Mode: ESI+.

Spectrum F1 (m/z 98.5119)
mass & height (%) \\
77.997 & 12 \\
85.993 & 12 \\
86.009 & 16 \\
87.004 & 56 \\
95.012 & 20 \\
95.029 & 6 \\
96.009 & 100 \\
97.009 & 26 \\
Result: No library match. No formula scored well. RT 10.3 min.

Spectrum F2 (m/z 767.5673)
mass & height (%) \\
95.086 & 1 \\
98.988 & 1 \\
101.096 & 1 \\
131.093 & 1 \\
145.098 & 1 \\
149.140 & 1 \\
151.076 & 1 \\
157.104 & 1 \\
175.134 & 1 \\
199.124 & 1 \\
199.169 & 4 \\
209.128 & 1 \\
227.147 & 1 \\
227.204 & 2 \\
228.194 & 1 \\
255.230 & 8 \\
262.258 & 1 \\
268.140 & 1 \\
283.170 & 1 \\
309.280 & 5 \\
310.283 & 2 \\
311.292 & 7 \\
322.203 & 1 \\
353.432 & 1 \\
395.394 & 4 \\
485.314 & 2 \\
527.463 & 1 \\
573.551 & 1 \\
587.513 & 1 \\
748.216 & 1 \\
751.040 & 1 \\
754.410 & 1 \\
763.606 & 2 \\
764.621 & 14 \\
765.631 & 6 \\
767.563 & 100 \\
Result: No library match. No formula scored well. Fragments with one fitting formula: 149.140 C5H17N4O+, 101.096 C6H13O+, 95.086 C7H11+. RT 8.3 min.

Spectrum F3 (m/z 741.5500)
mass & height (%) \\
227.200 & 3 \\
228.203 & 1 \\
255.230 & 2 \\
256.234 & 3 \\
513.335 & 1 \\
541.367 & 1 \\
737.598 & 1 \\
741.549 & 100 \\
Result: Best ion formula, uncertain: C40H78NaO10+. Confidence 0.56. RT 8.2 min.
Possible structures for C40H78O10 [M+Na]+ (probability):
CCCCCCCCCCCCCC(=O)OCCOCCOCCOCCOCCOCCOCCOC(=O)CCCCCCCCCCC (in silico) 0.20
other 0.80
Peak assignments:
227.200 = C14H27O2+
255.230 = C16H31O2+
513.335 = C26H50NaO8+
541.367 = C28H54NaO8+
741.549 = C40H78NaO10+ (precursor)

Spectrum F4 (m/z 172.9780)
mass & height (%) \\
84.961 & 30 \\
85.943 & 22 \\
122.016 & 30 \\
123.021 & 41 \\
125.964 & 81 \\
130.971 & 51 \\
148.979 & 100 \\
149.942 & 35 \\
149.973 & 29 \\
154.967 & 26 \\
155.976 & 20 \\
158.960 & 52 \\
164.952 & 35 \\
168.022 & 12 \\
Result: Reads as inorganic or metal-containing ion. This scan alone may not settle the call. Confidence 0.77. RT 11.0 min.

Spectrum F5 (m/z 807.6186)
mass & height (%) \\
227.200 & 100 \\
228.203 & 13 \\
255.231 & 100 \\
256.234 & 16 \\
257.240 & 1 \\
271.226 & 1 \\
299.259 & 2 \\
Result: Best ion formula, uncertain: C44H87O12+. Another ion of the same compound would help confirm this. Confidence 0.71. RT 7.9 min.
Peak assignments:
227.200 = C14H27O2+
255.231 = C16H31O2+

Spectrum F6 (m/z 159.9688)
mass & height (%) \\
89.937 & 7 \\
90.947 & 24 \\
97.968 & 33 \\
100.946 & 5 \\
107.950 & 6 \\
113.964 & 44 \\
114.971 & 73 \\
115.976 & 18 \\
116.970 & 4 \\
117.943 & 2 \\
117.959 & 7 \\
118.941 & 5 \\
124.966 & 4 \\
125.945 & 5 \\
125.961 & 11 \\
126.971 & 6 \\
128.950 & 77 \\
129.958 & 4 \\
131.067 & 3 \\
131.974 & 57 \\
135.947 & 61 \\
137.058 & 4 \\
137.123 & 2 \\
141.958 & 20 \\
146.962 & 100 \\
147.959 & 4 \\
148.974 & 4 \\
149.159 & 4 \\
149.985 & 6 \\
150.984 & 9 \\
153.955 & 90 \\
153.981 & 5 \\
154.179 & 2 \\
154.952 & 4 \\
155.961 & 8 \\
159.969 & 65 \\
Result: Reads as inorganic or metal-containing ion. Confidence 0.80. RT 11.3 min.

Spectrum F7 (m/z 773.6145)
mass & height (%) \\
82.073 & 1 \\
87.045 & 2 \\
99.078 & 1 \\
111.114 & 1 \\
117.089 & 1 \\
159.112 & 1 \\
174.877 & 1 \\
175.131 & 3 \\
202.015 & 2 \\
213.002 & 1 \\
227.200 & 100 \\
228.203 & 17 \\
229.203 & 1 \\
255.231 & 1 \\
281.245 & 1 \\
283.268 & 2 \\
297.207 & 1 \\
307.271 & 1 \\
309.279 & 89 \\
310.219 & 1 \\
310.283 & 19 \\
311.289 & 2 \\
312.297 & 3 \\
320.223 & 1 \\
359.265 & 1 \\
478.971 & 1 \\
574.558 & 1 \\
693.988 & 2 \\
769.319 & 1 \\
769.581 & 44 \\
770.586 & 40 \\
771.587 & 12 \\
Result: Best ion formula, uncertain: C44H85O10+. Confidence 0.66. RT 8.8 min.
Possible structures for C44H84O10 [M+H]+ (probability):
CCCCCCCCC=CCCCCCCCC(=O)OCCOCCOCCOCCOCCOCCOCCOC(=O)CCCCCCCCCCC (in silico) 0.22
other 0.78
Peak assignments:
227.200 = C14H27O2+
309.279 = C20H37O2+

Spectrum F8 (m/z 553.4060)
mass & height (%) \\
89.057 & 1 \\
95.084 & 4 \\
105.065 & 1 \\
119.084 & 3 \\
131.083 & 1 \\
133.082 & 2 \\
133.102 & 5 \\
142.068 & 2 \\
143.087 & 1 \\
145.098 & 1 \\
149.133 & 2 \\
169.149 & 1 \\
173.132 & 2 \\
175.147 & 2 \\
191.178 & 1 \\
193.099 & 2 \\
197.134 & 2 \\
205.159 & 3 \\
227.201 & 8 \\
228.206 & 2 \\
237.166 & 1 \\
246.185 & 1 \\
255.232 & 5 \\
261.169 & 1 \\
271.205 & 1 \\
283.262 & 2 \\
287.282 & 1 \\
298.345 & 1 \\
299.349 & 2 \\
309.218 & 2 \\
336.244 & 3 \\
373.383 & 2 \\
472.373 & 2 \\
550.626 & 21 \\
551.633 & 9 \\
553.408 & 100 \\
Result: Best ion formula, uncertain: C30H58NaO7+. Another ion of the same compound would help confirm this. RT 7.8 min.

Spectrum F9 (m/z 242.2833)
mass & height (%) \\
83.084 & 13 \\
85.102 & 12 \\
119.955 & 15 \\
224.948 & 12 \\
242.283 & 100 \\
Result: The ion is C16H36N+. RT 10.1 min.

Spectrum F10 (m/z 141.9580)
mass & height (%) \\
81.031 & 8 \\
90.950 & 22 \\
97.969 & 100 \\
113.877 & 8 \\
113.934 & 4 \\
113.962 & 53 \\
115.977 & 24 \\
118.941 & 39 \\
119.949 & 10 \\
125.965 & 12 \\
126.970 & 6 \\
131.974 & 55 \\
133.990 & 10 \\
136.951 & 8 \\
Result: Reads as inorganic or metal-containing ion. Confidence 0.80. RT 11.3 min.

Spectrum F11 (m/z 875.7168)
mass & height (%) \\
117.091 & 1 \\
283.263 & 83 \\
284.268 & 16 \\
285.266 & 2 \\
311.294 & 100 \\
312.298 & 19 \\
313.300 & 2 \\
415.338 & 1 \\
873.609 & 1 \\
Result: [M+H]+ of C50H98O11; a weak lead is CCCCCCCCCCCCCCCCCC(=O)OCCOCCOCCOCCOCCOCCOCCOCCOC(=O)CCCCCCCCCCCCCCC or something close to it. Confidence 0.51. RT 11.9 min.
Possible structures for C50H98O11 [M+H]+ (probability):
CCCCCCCCCCCCCCCCCC(=O)OCCOCCOCCOCCOCCOCCOCCOCCOC(=O)CCCCCCCCCCCCCCC 0.40
other 0.60
Peak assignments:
283.263 = C18H35O2+
311.294 = C20H39O2+

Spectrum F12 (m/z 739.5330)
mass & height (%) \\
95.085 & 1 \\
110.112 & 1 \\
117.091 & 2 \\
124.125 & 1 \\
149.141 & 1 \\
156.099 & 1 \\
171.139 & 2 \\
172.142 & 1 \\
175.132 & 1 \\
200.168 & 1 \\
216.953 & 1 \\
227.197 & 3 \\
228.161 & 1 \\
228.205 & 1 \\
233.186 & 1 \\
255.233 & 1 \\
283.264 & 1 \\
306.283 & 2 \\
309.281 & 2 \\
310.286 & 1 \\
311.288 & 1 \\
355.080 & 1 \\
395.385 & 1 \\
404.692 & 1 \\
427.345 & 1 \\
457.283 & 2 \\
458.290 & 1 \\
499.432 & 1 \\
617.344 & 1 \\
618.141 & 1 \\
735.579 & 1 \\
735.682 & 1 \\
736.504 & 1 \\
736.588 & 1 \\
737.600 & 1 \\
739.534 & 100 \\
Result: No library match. No formula scored well. Fragments with one fitting formula: 117.091 C6H13O2+, 95.085 C7H11+. RT 7.9 min.

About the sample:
Organism: Homo sapiens
MS platform: maXis
Method: RP C18 LC-MS/MS positive, maXis qTOF
Material: feces (swab extract)
Extract: 90% ethanol
Project: AMG 500 antibiotics 09222016
